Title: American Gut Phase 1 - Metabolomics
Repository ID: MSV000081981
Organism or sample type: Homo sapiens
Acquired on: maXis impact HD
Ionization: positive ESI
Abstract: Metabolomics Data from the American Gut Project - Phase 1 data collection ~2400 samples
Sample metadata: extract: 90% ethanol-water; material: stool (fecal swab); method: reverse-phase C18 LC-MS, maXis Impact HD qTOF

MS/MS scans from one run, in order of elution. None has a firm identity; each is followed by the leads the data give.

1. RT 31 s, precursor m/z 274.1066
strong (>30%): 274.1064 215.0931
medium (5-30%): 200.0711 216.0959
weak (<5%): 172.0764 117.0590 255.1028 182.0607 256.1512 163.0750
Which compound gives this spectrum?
Formula candidates: C15H16NO4+ (36% of fragment height). The first would be C15H15NO4 as [M+H]+. Assuming C15H16NO4+: fragment formulas: 200.0711 C12H10NO2+, 182.0607 C12H8NO+, 163.0750 C10H11O2+.

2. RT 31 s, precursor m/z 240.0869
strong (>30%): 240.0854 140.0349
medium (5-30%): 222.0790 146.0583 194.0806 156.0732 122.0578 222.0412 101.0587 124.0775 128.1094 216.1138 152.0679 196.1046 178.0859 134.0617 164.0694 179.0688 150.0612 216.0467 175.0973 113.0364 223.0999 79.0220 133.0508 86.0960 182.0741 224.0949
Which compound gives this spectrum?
The ion is C11H14NO5+. This scan alone may not settle the call.

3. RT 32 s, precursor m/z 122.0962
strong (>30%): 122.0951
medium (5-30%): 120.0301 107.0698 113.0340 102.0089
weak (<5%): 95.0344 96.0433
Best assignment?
Best ion formula, uncertain: C8H12N+.

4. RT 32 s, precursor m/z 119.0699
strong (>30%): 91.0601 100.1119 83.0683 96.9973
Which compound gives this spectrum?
Best ion formula, uncertain: C5H11O3+.

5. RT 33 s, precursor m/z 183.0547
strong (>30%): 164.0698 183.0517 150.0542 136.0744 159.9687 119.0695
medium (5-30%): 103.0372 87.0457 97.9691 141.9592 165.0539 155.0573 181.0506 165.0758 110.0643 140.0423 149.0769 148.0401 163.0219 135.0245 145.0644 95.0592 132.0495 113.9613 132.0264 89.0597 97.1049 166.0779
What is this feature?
Small ions: 119.0695 C5H11O3+, 89.0597 C4H9O2+.

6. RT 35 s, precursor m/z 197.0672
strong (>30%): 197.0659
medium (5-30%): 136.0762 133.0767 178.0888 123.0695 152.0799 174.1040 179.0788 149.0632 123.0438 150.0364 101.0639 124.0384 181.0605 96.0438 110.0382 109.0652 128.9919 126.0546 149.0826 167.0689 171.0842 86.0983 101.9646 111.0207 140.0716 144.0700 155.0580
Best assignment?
Mass differences fit CH4S to 149.0632. Small ions: 126.0546 C6H8NO2+, 123.0438 C7H7O2+.

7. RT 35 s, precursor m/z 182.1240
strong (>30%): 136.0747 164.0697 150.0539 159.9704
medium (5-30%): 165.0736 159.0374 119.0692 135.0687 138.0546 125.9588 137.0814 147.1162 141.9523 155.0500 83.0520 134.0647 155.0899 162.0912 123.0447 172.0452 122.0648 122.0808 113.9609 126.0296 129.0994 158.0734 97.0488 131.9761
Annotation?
Small ions: 122.0808 C4H12NO3+.

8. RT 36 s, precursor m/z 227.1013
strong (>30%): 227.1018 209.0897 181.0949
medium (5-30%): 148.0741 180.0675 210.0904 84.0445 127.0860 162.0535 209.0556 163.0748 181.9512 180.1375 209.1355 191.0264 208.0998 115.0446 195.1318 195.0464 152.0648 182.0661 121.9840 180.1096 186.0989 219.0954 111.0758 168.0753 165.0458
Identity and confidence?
Best ion formula, uncertain: C10H15N2O4+. This scan alone may not settle the call.

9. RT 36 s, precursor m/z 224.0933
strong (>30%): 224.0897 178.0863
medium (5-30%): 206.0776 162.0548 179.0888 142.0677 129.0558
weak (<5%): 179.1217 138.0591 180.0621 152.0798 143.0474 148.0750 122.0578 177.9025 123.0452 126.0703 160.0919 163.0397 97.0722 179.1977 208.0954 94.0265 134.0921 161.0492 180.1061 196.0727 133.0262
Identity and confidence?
Unknown.

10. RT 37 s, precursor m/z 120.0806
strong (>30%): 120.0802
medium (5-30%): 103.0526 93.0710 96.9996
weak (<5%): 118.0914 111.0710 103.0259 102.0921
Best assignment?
Best ion formula, uncertain: C8H10N+.

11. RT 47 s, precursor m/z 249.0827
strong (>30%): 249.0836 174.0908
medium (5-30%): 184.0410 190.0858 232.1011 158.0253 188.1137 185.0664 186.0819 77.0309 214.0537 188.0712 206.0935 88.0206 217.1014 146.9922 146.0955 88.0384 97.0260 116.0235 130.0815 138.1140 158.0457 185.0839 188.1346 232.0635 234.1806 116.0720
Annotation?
Mass differences fit CH2O2 + H2O to 185.0664.

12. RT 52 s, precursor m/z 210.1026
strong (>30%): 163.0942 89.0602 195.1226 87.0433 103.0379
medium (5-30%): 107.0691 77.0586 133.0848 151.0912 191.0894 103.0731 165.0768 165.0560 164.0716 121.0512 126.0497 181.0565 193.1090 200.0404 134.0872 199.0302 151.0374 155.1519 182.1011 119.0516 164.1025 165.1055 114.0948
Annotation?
Small ions: 89.0602 C4H9O2+. Possible markers: 89.0602 (polyethylene glycol unit).

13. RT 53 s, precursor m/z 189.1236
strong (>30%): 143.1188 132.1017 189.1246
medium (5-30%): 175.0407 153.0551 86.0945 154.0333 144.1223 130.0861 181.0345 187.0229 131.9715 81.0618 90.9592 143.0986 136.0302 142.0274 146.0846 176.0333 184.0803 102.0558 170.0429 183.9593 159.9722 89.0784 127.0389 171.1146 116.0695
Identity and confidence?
Mass differences fit CH2O2 to 143.1188. Small ions: 132.1017 C6H14NO2+, 130.0861 C6H12NO2+.

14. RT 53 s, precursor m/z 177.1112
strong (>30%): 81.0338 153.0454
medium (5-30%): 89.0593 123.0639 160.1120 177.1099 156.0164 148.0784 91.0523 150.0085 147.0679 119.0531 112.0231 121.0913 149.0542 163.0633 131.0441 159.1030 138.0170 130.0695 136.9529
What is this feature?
Best ion formula, uncertain: C8H17O4+. This scan alone may not settle the call.

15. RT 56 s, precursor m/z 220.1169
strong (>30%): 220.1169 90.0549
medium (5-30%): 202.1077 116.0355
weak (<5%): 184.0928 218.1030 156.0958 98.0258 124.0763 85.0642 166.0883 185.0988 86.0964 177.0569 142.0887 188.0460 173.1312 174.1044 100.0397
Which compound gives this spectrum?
[M+H]+ of C9H17NO5, probably pantothenic acid, CC(C)(CO)C(O)C(=O)NCCC(=O)O. This scan alone may not settle the call.
Structure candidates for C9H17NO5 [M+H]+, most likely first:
  pantothenic acid, CC(C)(CO)C(O)C(=O)NCCC(=O)O 0.85
  none of these 0.15
Assigned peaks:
  85.0642 C5H9O+
  86.0964 C5H12N+
  90.0549 C3H8NO2+
  100.0397 C4H6NO2+
  124.0763 C7H10NO+ loss of C2H8O4
  202.1077 C9H16NO4+ loss of H2O
  220.1169 C9H18NO5+ precursor

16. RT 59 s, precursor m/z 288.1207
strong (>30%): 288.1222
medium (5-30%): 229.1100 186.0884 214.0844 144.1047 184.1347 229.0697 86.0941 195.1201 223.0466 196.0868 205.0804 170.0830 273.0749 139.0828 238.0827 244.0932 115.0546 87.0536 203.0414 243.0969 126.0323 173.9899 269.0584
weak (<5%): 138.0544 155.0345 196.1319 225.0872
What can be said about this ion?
Small ions: 115.0546 C9H7+.

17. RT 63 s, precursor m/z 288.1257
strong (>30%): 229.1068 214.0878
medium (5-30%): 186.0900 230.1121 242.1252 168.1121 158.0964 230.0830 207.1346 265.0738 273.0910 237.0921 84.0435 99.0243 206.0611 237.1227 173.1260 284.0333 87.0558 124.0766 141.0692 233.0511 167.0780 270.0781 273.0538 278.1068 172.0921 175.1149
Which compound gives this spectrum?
Small ions: 158.0964 C11H12N+, 141.0692 C11H9+, 87.0558 C3H7N2O+.

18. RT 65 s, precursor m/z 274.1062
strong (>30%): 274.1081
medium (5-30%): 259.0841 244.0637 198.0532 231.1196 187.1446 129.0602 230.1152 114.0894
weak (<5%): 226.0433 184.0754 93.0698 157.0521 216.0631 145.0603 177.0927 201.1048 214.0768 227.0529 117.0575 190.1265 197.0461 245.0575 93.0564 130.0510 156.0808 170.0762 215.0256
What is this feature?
Best ion formula, uncertain: C15H16NO4+. This scan alone may not settle the call.

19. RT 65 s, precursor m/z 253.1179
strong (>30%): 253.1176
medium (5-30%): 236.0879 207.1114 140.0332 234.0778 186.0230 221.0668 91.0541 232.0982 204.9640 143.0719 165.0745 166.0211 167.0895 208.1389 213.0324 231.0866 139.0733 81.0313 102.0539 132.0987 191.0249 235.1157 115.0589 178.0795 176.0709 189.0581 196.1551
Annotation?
Best ion formula, uncertain: C12H17N2O4+.
